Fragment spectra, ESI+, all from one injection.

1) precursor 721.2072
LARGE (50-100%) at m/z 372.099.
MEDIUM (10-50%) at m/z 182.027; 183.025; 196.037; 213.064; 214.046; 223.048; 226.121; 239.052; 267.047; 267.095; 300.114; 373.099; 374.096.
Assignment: Tentative composition C32H38N6NaO8S2+. RT 3.2 min.
Fragment ions: 196.037 = C10H7NNaO2+; 182.027 = C8H8NO2S+

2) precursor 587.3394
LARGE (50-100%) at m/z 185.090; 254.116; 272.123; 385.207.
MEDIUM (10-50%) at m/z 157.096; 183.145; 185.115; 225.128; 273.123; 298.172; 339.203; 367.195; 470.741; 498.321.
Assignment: Tentative composition C26H47N6O9+. RT 3.5 min.
Possible structures for C26H46N6O9 [M+H]+ (probability): CCC(C)C(NC(=O)C(CO)NC(=O)C(CO)NC(=O)C1CCCN1C(=O)C(N)CC(C)C)C(=O)NC(C)C(=O)O (in silico) 10%; other 90%
Fragment ions: 385.207 = C17H29N4O6+; 298.172 = C9H24N5O6+; 272.123 = C11H18N3O5+; 225.128 = C16H17O+; 185.115 = C6H13N6O+; 185.090 = C6H11N5O2+•; 157.096 = C7H13N2O2+

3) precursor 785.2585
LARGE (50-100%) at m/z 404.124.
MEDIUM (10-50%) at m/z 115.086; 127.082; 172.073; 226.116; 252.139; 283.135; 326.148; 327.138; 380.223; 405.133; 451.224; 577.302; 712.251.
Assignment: No formula scored well. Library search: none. RT 3.5 min.

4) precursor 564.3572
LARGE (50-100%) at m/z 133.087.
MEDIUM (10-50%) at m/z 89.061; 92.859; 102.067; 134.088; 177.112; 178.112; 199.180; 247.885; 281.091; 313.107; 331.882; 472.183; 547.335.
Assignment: Likely dodecaethylene glycol, OCCOCCOCCOCCOCCOCCOCCOCCOCCOCCOCCOCCO (C24H50O13, [M+NH4]+). RT 3.5 min.

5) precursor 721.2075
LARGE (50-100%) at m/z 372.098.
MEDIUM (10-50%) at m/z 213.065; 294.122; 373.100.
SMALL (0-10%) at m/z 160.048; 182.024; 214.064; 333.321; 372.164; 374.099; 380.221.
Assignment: Tentative composition C32H38N6NaO8S2+. RT 3.7 min.

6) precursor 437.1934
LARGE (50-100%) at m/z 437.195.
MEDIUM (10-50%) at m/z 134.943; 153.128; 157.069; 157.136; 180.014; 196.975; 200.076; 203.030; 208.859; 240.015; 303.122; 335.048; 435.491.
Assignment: Tentative composition C24H30NaO6+. A better scan would help confirm this. Some main peaks are unassigned, so the spectrum may be mixed. RT 5.8 min.

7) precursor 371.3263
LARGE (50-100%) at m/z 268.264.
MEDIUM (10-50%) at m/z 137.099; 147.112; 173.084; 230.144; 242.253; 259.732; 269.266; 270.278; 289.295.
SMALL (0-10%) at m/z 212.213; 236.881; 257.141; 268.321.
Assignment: Tentative composition C21H43N2O3+. RT 6.1 min.
Fragment ions: 270.278 = C17H36NO+ (C4H7NO2 lost); 268.264 = C17H34NO+ (C4H9NO2 lost); 147.112 = C6H15N2O2+

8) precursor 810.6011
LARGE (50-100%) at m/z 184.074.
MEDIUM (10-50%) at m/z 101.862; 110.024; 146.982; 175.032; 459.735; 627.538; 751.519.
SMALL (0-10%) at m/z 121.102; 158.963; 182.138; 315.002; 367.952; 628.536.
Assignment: Likely the lipid PC 38:4 (C46H84NO8P, [M+H]+). RT 6.8 min.
Fragment ions: 121.102 = C9H13+; 110.024 = C5H4NO2+

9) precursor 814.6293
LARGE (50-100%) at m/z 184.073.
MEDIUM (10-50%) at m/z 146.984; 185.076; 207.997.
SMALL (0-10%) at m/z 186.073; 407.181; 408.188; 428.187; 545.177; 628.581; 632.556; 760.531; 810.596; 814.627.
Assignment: Ion C46H89NO8P+, likely [M+H]+ of C46H88NO8P; structure open. Likely class: Glycerophospholipids. RT 6.9 min.
Fragment ions: 814.627 = C46H89NO8P+ precursor; 146.984 = C4H4O4P+

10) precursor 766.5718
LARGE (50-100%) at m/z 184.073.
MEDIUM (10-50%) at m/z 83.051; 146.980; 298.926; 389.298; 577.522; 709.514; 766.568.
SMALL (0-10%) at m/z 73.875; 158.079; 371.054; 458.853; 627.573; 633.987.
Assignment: Tentative composition C44H81NO7P+. Likely class: Glycerophospholipids. RT 7.0 min.
Fragment ions: 766.568 = C44H81NO7P+ precursor; 709.514 = C41H74O7P+ (C3H7N lost); 627.573 = C42H75O3+ (C2H6NO4P lost)

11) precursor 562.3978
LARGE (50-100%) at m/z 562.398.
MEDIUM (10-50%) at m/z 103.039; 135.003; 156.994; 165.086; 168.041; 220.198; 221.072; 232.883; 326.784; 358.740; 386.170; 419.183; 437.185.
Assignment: No formula scored well. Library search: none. RT 7.4 min.

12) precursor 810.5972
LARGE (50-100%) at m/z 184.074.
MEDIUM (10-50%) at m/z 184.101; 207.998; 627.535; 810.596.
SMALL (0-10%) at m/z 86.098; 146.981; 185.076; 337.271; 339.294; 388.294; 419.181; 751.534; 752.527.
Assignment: A weak lead: PC 38:4, C46H84NO8P, [M+H]+. A better scan would help confirm this. RT 7.5 min.
Fragment ions: 810.596 = C46H85NO8P+ precursor; 752.527 = C42H75NO8P+ (C4H10 lost); 627.535 = C41H71O4+ (C5H14NO4P lost)

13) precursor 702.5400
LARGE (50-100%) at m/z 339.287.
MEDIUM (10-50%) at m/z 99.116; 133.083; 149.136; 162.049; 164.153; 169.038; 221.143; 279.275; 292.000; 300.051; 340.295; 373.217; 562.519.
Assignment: Tentative composition C39H77NO7P+. RT 7.6 min.

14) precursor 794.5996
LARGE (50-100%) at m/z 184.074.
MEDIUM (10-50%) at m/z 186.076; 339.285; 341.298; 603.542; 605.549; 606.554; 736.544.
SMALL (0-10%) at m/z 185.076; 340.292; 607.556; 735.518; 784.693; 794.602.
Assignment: Tentative composition C46H85NO7P+. A better scan would help confirm this. RT 7.6 min.
Fragment ions: 794.602 = C46H85NO7P+ precursor; 736.544 = C43H77O7P+•; 606.554 = C35H77NO4P+ (C11H8O3 lost); 605.549 = C39H73O4+ (C7H12NO3P lost)

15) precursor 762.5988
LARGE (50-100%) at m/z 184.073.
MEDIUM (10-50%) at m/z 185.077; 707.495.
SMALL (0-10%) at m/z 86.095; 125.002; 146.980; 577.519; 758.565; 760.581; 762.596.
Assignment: Likely the lipid PC 34:0 (C42H84NO8P, [M+H]+). RT 8.3 min.
Fragment ions: 762.596 = C42H85NO8P+ precursor; 577.519 = C37H69O4+ (C5H16NO4P lost)

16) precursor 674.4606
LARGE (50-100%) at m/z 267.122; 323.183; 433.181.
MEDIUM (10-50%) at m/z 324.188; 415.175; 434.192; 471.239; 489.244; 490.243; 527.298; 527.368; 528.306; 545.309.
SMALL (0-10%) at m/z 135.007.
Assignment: Likely CC(C)(C)c1cc(CCC(=O)OCC(CO)(CO)COC(=O)CCc2cc(C(C)(C)C)c(O)c(C(C)(C)C)c2)cc(C(C)(C)C)c1O (C39H60O8, [M+NH4]+). RT 8.5 min.
Possible structures for C39H60O8 [M+NH4]+ (probability): CC(C)(C)c1cc(CCC(=O)OCC(CO)(CO)COC(=O)CCc2cc(C(C)(C)C)c(O)c(C(C)(C)C)c2)cc(C(C)(C)C)c1O 74%; other 26%
Fragment ions: 545.309 = C31H45O8+ (C8H19N lost); 528.306 = C31H44O7+•; 490.243 = C26H36NO8+ (C13H28 lost); 434.192 = C23H30O8+•; 323.183 = C18H27O5+; 267.122 = C14H19O5+

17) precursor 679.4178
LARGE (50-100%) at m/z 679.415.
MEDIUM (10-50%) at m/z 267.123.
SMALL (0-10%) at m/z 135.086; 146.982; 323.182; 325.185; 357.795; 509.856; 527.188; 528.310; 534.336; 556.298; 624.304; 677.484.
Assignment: Tentative composition C39H60NaO8+. Another ion of the same compound would help confirm this. RT 8.5 min.

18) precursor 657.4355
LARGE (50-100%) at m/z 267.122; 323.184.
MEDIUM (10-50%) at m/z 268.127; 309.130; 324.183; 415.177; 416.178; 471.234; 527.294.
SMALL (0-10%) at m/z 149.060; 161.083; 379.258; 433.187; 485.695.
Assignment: Tentatively CC(C)(C)c1cc(CCC(=O)OCC(CO)(CO)COC(=O)CCc2cc(C(C)(C)C)c(O)c(C(C)(C)C)c2)cc(C(C)(C)C)c1O (C39H60O8, [M+H]+). Likely class: Benzene and substituted derivatives. A better scan would help confirm this. RT 8.5 min.
Possible structures for C39H60O8 [M+H]+ (probability): CC(C)(C)c1cc(CCC(=O)OCC(CO)(CO)COC(=O)CCc2cc(C(C)(C)C)c(O)c(C(C)(C)C)c2)cc(C(C)(C)C)c1O 58%; CC(C)(C)c1cc(CCC(=O)OCC(C)(COC(=O)CCc2cc(C(C)(C)C)c(O)c(C(C)(C)C)c2)C(O)O)cc(C(C)(C)C)c1O 5%; other 37%
Fragment ions: 471.234 = C27H35O7+ (C12H26O lost); 433.187 = C23H29O8+; 415.177 = C23H27O7+; 323.184 = C18H27O5+; 267.122 = C14H19O5+; 149.060 = C9H9O2+

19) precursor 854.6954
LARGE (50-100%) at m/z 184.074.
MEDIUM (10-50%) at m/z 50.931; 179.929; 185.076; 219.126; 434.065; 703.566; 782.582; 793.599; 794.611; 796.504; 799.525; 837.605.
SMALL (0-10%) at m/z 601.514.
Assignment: Tentative composition C50H97NO7P+. A better scan would help confirm this. RT 8.7 min.

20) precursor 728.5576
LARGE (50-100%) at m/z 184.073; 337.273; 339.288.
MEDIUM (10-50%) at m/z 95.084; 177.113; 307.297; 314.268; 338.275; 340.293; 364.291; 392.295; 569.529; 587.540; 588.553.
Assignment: Tentative composition C41H79NO7P+. RT 8.8 min.
Fragment ions: 587.540 = C39H71O3+ (C2H8NO4P lost); 569.529 = C39H69O2+ (C2H10NO5P lost); 392.295 = C27H38NO+; 339.288 = C21H39O3+; 337.273 = C21H37O3+; 314.268 = C18H36NO3+; 307.297 = C21H39O+

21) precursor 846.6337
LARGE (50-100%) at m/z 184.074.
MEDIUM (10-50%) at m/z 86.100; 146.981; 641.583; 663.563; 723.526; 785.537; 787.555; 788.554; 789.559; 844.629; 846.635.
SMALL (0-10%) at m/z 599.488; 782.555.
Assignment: Tentative composition C50H89NO7P+. RT 8.9 min.
Fragment ions: 788.554 = C46H79NO7P+ (C4H10 lost)

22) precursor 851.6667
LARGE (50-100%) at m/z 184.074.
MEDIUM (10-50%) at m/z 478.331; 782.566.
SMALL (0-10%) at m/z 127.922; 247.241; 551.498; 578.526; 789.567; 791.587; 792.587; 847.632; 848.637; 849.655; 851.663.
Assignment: Tentative composition C50H93NO7P+. The selected precursor is its M+1 isotope peak. RT 9.0 min.

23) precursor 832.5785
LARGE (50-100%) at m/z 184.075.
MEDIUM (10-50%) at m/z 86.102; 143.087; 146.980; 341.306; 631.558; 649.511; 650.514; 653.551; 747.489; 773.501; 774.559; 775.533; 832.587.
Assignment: Tentative composition C46H84NNaO8P+. A better scan would help confirm this. RT 9.0 min.
Fragment ions: 832.587 = C46H84NNaO8P+ precursor; 774.559 = C46H79O7P+•; 747.489 = C41H73NaO8P+ (C5H11N lost); 341.306 = C21H41O3+

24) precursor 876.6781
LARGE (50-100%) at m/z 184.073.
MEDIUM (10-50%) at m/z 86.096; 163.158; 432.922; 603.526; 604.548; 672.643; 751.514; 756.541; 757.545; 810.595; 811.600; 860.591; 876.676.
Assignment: A weak lead: PC O-44:6, C52H94NO7P, [M+H]+. A better scan would help confirm this. RT 9.0 min.
Fragment ions: 876.676 = C52H95NO7P+ precursor; 86.096 = C5H12N+

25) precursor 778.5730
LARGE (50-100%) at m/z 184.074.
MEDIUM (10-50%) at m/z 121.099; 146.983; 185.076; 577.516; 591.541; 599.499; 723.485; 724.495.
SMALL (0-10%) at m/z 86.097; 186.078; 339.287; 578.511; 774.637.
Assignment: Tentative composition C45H81NO7P+. Likely class: Glycerophospholipids. RT 9.0 min.
Fragment ions: 599.499 = C39H67O4+ (C6H14NO3P lost); 591.541 = C41H69NO+•; 578.511 = C36H68NO4+; 577.516 = C37H69O4+; 339.287 = C21H39O3+; 146.983 = C4H4O4P+; 86.097 = C5H12N+

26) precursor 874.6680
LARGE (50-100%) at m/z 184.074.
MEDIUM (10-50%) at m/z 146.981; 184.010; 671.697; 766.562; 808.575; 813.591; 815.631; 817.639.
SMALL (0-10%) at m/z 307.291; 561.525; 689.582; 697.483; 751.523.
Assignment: Likely the lipid PC O-44:7 (C52H92NO7P, [M+H]+). RT 9.0 min.
Fragment ions: 817.639 = C49H88NO6P+•; 815.631 = C50H88O6P+ (C2H5NO lost); 561.525 = C37H69O3+

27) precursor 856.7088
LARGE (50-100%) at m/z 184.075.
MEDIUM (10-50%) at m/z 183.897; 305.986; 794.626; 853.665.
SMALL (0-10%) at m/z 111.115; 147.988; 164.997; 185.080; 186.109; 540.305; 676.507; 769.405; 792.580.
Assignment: A weak lead: PC O-42:2, C50H98NO7P, [M+H]+. A better scan would help confirm this. RT 9.2 min.

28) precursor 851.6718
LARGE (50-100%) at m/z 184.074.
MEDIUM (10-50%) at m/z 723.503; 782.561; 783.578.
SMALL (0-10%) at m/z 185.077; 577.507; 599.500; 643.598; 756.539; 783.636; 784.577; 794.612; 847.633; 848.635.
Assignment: A weak lead: PC O-42:5, C50H92NO7P, [M+H]+. The selected precursor is its M+1 isotope peak. RT 9.3 min.

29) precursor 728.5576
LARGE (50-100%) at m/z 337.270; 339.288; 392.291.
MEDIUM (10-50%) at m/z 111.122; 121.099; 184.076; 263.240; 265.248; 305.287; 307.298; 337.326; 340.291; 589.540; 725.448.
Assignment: The ion is C41H79NO7P+. RT 9.4 min.

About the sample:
Species: Homo sapiens
Instrument: maXis
Material: mouth rinse
Method: C18 reversed-phase, positive ESI, maXis qTOF
Study: Cross Sectional CF Sputum Samples
Tags: cystic fibrosis, sputum
